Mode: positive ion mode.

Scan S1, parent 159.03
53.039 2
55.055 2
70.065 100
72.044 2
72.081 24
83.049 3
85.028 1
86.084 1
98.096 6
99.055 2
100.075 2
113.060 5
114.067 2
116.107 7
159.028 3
By mass alone: 70.065 C4H8N+. Possible markers: 70.065 (proline immonium). No confident formula. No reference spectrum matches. Retention time: 9.3 min.

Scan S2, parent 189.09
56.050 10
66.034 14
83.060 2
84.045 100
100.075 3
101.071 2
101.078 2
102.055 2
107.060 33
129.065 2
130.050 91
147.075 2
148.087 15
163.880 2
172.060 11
By mass alone: 148.087 C8H10N3+, 66.034 C4H4N+, 56.050 C3H6N+. No confident formula. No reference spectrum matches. Retention time: 9.3 min.

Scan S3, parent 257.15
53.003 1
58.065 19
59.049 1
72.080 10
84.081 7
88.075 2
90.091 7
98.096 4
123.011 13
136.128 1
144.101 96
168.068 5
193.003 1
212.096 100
By mass alone: 90.091 C4H12NO+, 84.081 C5H10N+, 72.080 C4H10N+, 58.065 C3H8N+. No confident formula. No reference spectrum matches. Retention time: 9.4 min.

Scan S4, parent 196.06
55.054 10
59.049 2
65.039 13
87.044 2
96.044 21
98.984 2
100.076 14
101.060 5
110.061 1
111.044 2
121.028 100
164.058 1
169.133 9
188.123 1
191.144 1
By mass alone: 101.060 C5H9O2+, 96.044 C5H6NO+, 65.039 C5H5+, 55.054 C4H7+. No confident formula. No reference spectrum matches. Retention time: 9.4 min.

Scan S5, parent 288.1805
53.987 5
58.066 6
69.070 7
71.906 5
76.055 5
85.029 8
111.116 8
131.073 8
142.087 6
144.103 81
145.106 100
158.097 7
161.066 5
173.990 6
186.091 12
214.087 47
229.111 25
By mass alone: 142.087 C7H12NO2+, 111.116 C8H15+, 85.029 C4H5O2+, 69.070 C5H9+, 58.066 C3H8N+. No confident formula. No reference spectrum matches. Retention time: 9.4 min.

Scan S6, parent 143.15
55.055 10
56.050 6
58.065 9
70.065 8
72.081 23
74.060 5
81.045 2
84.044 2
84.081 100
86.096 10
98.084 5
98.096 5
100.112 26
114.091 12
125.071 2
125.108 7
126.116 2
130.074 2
No confident formula. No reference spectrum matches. Retention time: 9.4 min.

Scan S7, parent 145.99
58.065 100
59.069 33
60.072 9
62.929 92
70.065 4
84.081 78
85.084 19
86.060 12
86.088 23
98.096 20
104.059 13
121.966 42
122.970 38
Likely inorganic or metal-containing ion. A better scan would help confirm this. Retention time: 9.4 min.

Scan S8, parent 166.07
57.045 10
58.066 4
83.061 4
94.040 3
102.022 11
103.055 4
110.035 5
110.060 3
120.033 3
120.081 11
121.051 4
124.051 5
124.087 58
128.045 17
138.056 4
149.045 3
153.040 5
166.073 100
By mass alone: 149.045 C6H5N4O+, 103.055 C8H7+, 58.066 C3H8N+, 57.045 C2H5N2+. No confident formula. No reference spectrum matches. Retention time: 9.4 min.

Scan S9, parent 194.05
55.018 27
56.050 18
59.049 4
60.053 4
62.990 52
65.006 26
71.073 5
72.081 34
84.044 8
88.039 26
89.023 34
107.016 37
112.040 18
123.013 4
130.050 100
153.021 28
By mass alone: 130.050 C5H8NO3+, 88.039 C3H6NO2+, 84.044 C4H6NO+, 72.081 C4H10N+, 56.050 C3H6N+, 55.018 C3H3O+. No confident formula. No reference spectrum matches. Retention time: 9.4 min.

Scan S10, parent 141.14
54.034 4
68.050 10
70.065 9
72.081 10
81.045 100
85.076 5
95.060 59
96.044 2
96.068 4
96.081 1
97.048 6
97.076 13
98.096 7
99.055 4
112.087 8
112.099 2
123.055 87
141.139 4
By mass alone: 98.096 C6H12N+, 97.076 C5H9N2+, 72.081 C4H10N+, 70.065 C4H8N+, 68.050 C4H6N+. No confident formula. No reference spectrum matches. Retention time: 9.4 min.

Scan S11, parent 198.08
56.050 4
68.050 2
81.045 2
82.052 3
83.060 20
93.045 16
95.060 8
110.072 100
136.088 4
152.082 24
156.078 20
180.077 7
By mass alone: 95.060 C5H7N2+, 93.045 C5H5N2+, 83.060 C4H7N2+. No confident formula. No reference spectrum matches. Retention time: 9.4 min.

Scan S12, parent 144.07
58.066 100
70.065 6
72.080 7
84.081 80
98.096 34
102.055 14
By mass alone: 98.096 C6H12N+, 84.081 C5H10N+, 72.080 C4H10N+, 70.065 C4H8N+. Possible markers: 84.081 (lysine or pipecolate immonium). No confident formula. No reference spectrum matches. Retention time: 9.4 min.

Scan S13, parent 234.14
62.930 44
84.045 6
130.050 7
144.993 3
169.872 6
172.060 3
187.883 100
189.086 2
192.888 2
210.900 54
No confident formula. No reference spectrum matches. Retention time: 9.5 min.

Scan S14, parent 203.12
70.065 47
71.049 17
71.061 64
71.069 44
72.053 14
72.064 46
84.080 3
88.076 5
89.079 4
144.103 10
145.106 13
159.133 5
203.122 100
By mass alone: 88.076 C4H10NO+, 71.061 C3H7N2+, 71.049 C4H7O+, 70.065 C4H8N+. Possible markers: 70.065 (proline immonium). No confident formula. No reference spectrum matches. Retention time: 9.5 min.

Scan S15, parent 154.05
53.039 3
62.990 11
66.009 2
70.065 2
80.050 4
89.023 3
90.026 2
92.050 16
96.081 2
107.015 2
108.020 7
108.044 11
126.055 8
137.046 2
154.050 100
By mass alone: 137.046 C5H5N4O+, 126.055 C6H8NO2+, 108.044 C6H6NO+, 108.020 C4H2N3O+, 92.050 C6H6N+, 80.050 C5H6N+, 53.039 C4H5+. No confident formula. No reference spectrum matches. Retention time: 9.5 min.

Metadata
Source: Homo sapiens
Instrument: Q Exactive
Clinical group: resistant hypertension patients
Extract: chloroform/methanol/water (1:3:1)
Method: pHILIC, Q Exactive, positive mode MS/MS
Smoking: NonSmoker
Material: urine
Study: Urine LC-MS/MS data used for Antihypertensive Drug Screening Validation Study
